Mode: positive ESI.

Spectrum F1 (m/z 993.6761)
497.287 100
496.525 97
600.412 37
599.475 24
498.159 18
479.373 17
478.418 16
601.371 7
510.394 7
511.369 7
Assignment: Composition C48H101N2O14P2+; not identified further. The selected precursor is its M+2 isotope peak. Confidence 0.90. Retention 7.5 min.

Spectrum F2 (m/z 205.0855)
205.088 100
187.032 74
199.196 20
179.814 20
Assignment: Ion formula probably C12H13O3+. Retention 7.5 min.

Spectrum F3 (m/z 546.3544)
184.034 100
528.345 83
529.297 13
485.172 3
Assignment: Ion formula probably C28H53NO7P+. This scan alone may not settle the call. Some main peaks are unassigned, so the spectrum may be mixed. Retention 7.0 min.

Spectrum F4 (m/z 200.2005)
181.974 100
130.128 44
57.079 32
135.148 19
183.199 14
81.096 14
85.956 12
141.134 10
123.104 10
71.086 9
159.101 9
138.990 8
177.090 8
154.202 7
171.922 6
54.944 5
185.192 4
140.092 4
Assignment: Ion formula probably C12H26NO+. This scan alone may not settle the call. Some main peaks are unassigned, so the spectrum may be mixed. Retention 6.0 min.

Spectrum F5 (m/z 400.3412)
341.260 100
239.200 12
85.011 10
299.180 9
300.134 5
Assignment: Composition C23H46NO4+; not identified further. Some main peaks are unassigned, so the spectrum may be mixed. Retention 7.2 min.

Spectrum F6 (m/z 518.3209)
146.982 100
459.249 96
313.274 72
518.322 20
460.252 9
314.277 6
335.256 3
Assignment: Tentatively the lipid LPC 16:0 (C24H50NO7P, [M+Na]+). Confidence 0.64. Retention 7.1 min.
Fragment ions: m/z 146.982 C2H5NaO4P+ | m/z 313.274 C19H37O3+ | m/z 459.249 C21H41NaO7P+ (loss of C3H9N) | m/z 518.322 precursor

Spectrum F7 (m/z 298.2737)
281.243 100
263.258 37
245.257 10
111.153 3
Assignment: Ion formula probably C18H36NO2+. Retention 6.4 min.

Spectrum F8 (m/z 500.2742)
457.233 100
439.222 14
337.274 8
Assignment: Tentatively the lipid LPE 18:2 (C23H44NO7P, [M+Na]+). Confidence 0.53. Retention 7.0 min.
Fragment ions: m/z 337.274 C21H37O3+ (loss of C2H7NNaO4P) | m/z 439.222 C21H37NaO6P+ (loss of C2H7NO) | m/z 457.233 C21H39NaO7P+ (loss of C2H5N)

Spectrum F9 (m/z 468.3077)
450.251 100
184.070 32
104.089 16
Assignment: Composition C22H47NO7P+; not identified further. This scan alone may not settle the call. Some main peaks are unassigned, so the spectrum may be mixed. Retention 6.1 min.

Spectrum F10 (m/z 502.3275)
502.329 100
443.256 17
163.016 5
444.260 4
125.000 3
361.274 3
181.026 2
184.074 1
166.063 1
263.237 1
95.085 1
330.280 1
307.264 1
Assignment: Ion formula probably C26H49NO6P+. Confidence 0.88. Retention 6.8 min.
Fragment ions: m/z 125.000 C2H6O4P+ | m/z 163.016 C5H8O4P+ | m/z 166.063 C5H13NO3P+ | m/z 181.026 C5H10O5P+ | m/z 184.074 C5H15NO4P+ | m/z 361.274 C23H37O3+ (loss of C3H12NO3P) | m/z 443.256 C23H40O6P+ (loss of C3H9N) | m/z 502.329 precursor

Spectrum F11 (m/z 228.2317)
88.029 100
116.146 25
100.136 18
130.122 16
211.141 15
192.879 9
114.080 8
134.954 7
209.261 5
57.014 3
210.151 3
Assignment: Composition C14H30NO+; not identified further. This scan alone may not settle the call. Retention 7.5 min.

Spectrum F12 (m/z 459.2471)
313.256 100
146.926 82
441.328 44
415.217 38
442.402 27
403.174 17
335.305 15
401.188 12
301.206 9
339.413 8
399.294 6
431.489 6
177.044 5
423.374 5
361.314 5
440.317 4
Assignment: Ion formula probably C21H41NaO7P+. This scan alone may not settle the call. Retention 7.6 min.

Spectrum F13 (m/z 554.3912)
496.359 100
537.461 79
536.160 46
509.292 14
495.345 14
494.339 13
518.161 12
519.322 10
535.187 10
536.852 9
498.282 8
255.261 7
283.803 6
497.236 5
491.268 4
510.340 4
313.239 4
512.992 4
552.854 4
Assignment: Ion formula probably C26H57N3O7P+. This scan alone may not settle the call. Some main peaks are unassigned, so the spectrum may be mixed. Retention 7.2 min.

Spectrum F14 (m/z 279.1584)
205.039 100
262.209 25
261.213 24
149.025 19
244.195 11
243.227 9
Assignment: Composition C16H23O4+; not identified further. This scan alone may not settle the call. Some main peaks are unassigned, so the spectrum may be mixed. Retention 7.4 min.

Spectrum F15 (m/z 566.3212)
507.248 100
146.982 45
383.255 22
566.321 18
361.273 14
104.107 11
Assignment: Likely the lipid LPC 20:4 (C28H50NO7P, [M+Na]+). Confidence 0.86. Retention 6.5 min.
Fragment ions: m/z 104.107 C5H14NO+ | m/z 146.982 C2H5NaO4P+ | m/z 361.273 C23H37O3+ | m/z 507.248 C25H41NaO7P+ (loss of C3H9N) | m/z 566.321 precursor

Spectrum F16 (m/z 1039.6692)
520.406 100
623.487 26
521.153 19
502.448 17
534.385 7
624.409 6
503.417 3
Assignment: Ion formula probably C52H101N2O14P2+. This scan alone may not settle the call. Some main peaks are unassigned, so the spectrum may be mixed. Retention 6.8 min.

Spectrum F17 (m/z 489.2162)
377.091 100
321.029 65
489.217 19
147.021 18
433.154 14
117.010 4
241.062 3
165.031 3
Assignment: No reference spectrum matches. Ranked ion formulas (unconfirmed): C23H39O7P2+ (100% of fragment height). Losses from the precursor: C4H8 to 433.154. Retention 7.4 min.

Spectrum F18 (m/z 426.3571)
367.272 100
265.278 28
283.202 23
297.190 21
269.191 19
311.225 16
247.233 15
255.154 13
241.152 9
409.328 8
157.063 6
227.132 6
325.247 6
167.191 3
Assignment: Composition C25H48NO4+; not identified further. This scan alone may not settle the call. Retention 7.4 min.

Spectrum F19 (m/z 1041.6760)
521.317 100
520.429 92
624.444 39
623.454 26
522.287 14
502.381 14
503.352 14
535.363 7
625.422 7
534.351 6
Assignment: Ion formula probably C52H101N2O14P2+. The selected precursor is its M+2 isotope peak. Retention 6.8 min.

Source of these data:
Source: Homo sapiens
Method: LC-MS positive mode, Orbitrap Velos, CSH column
Extract: modified Folch chloroform/methanol
Material: plasma
Dataset: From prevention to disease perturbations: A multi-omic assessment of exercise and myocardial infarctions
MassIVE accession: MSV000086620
